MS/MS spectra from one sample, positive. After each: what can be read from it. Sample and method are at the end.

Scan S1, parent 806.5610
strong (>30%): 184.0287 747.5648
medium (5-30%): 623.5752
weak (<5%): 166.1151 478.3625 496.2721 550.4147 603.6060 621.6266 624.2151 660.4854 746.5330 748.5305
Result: Ion formula probably C46H81NO8P+. Likely class: Glycerophospholipids. Estimated probability 0.85. Observed at 52.1 min.
Peaks:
- 747.5648: C45H80O6P+
- 623.5752: C43H75O2+

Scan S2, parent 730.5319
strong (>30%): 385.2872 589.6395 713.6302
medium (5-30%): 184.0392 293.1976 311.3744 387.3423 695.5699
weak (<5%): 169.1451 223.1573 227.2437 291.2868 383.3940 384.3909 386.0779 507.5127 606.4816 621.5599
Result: Ion formula probably C40H77NO8P+. Estimated probability 0.58. Observed at 55.0 min.
Peaks:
- 385.2872: C29H37+
- 184.0392: C11H6NO2+

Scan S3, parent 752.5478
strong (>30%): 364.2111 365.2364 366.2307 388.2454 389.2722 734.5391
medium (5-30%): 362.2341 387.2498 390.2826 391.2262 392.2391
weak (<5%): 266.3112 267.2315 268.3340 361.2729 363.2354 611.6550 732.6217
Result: Precursor loses H2O to 734.5391. Formula: undetermined. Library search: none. Observed at 55.2 min.

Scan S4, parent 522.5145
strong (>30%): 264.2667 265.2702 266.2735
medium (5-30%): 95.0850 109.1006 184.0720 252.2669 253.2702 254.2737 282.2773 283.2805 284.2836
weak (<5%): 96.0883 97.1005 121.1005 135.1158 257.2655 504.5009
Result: Low-mass fragments fit 109.1006 C8H13+, 95.0850 C7H11+. Formula: undetermined. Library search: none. Observed at 55.3 min.

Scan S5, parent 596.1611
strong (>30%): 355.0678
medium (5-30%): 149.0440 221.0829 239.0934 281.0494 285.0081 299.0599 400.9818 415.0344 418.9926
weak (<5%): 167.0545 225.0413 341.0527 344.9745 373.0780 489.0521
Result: Reads as siloxane background ion. Estimated probability 0.95. Observed at 56.7 min.

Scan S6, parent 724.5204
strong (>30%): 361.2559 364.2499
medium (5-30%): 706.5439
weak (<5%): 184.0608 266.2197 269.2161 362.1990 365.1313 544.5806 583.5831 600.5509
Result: The ion is C41H75NO7P+. Likely class: Glycerophospholipids. This scan alone may not settle the call. Estimated probability 0.97. Observed at 57.0 min.

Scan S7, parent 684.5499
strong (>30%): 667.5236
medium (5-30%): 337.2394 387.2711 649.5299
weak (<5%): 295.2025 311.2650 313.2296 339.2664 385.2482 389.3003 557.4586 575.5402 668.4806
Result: Reads as inorganic or metal-containing ion. Estimated probability 0.80. Observed at 57.1 min.

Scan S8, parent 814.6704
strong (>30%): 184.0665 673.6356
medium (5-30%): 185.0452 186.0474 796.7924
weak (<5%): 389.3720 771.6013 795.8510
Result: A weak lead: HexCer 41:0;O4, C47H93NO10, [M+H-H2O]+. This scan alone may not settle the call. Estimated probability 0.64. Observed at 58.5 min.
Peaks:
- 673.6356: C44H83NO3+•
- 185.0452: C11H7NO2+•

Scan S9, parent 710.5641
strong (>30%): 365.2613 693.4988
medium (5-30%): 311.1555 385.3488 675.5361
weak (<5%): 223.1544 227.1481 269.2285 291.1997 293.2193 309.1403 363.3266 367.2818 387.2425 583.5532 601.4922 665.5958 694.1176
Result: Ion formula probably C45H76NO5+. Another ion of the same compound would help confirm this. Some main peaks are unassigned, so the spectrum may be mixed. Observed at 58.5 min.

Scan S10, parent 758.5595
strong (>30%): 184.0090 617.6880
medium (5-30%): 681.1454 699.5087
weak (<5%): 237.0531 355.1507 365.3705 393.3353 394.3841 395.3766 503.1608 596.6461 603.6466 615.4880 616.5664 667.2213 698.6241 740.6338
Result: Ion formula probably C40H82NNaO8P+. Another ion of the same compound would help confirm this. Observed at 59.2 min.

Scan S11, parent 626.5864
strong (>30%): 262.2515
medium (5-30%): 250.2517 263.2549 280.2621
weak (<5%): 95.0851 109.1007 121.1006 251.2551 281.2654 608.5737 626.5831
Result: Tentative formulas, best first: C39H80NO2S+, score 0.15. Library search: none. Observed at 59.4 min.

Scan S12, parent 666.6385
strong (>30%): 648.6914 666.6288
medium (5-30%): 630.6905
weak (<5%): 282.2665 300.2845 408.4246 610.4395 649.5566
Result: Ion formula probably C42H84NO4+. Some main peaks are unassigned, so the spectrum may be mixed. Observed at 59.4 min.

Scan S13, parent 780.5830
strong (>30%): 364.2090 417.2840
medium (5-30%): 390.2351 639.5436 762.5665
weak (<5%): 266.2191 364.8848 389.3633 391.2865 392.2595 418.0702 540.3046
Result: The ion is C45H83NO7P+. This scan alone may not settle the call. Observed at 59.5 min.

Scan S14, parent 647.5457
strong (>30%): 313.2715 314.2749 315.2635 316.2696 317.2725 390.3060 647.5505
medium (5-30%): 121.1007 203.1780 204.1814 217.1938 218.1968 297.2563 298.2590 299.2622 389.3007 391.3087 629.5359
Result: Precursor loses H2O to 629.5359. Low-mass fragments fit 121.1007 C9H13+. Formula: undetermined. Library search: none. Observed at 60.3 min.

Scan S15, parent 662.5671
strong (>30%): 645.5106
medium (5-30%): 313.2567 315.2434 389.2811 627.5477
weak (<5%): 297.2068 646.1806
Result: The ion is C41H76NO5+. This scan alone may not settle the call. Some main peaks are unassigned, so the spectrum may be mixed. Observed at 60.4 min.

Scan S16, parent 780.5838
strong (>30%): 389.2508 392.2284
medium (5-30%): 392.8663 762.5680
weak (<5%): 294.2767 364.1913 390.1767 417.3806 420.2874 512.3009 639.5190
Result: Ion formula probably C45H83NO7P+. This scan alone may not settle the call. Estimated probability 0.85. Observed at 60.5 min.
Peaks:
- 420.2874: C28H38NO2+

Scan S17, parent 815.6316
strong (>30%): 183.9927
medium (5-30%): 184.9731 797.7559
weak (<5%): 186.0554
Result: Ion formula probably C48H88NaO8+. Another ion of the same compound would help confirm this. Some main peaks are unassigned, so the spectrum may be mixed. Observed at 60.7 min.

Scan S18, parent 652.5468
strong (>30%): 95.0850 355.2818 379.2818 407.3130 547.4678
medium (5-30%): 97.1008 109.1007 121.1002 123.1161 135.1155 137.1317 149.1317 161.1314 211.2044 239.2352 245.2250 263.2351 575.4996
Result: Ion formula probably C39H74NO6+. Observed at 60.7 min.
Peaks:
- 575.4996: C37H67O4+
- 547.4678: C35H63O4+
- 407.3130: C25H43O4+
- 379.2818: C23H39O4+
- 355.2818: C21H39O4+
- 263.2351: C18H31O+
- 245.2250: C18H29+
- 239.2352: C16H31O+
- 211.2044: C14H27O+
- 161.1314: C12H17+
- 149.1317: C11H17+
- 137.1317: C10H17+
- 135.1155: C10H15+
- 123.1161: C9H15+
- 121.1002: C9H13+
- 109.1007: C8H13+
- 97.1008: C7H13+
- 95.0850: C7H11+

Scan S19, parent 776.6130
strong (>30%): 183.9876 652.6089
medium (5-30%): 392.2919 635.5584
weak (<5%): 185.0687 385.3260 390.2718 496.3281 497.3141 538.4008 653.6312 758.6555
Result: Ion formula probably C43H87NO8P+. This scan alone may not settle the call. Observed at 60.7 min.

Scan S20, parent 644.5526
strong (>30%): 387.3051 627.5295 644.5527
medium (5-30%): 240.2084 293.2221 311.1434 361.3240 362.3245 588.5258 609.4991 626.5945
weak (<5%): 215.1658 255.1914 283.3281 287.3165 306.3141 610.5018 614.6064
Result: Precursor loses NH3 to 627.5295. Tentative formulas, best first: C36H74N3O6+, score 0.47. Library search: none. Observed at 60.8 min.

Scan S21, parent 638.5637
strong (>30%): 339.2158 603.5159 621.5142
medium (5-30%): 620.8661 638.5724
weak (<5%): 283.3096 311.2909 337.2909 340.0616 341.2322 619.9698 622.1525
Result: Ion formula probably C39H76NO5+. This scan alone may not settle the call. Some main peaks are unassigned, so the spectrum may be mixed. Observed at 60.8 min.

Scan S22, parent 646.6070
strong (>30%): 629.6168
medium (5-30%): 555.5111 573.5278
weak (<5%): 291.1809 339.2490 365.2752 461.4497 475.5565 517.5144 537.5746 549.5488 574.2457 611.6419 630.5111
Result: Ion formula probably C42H80NO3+. Another ion of the same compound would help confirm this. Observed at 61.4 min.

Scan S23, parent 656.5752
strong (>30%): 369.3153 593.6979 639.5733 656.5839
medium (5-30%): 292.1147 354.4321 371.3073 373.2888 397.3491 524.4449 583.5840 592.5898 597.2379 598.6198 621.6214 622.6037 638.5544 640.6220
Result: Ion formula probably C39H78NO6+. Observed at 61.7 min.

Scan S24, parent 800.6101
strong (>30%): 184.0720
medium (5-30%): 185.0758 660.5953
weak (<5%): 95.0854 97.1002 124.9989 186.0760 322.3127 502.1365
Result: Ion formula probably C45H87NO8P+. Likely class: Glycerophospholipids. Estimated probability 0.89. Observed at 61.7 min.
Peaks:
- 184.0720: C5H15NO4P+

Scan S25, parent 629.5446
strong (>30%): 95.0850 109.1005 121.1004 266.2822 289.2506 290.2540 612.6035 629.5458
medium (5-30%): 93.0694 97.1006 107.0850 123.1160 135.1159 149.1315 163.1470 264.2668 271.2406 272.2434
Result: Ion formula probably C41H73O4+. Estimated probability 0.74. Observed at 62.0 min.
Peaks:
- 629.5458: precursor
- 289.2506: C20H33O+
- 271.2406: C20H31+
- 163.1470: C12H19+
- 149.1315: C11H17+
- 135.1159: C10H15+
- 123.1160: C9H15+
- 121.1004: C9H13+
- 109.1005: C8H13+
- 107.0850: C8H11+
- 97.1006: C7H13+
- 95.0850: C7H11+
- 93.0694: C7H9+

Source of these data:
Organism: Mus musculus
Study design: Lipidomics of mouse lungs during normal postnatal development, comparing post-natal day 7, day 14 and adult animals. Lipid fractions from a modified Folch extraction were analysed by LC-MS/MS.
Strain: C57BL/6J
Material: lung
Method: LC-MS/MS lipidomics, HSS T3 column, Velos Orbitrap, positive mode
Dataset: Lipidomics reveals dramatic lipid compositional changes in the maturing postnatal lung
Keywords: lipidomics, metabolomics, lung, development, proteomics
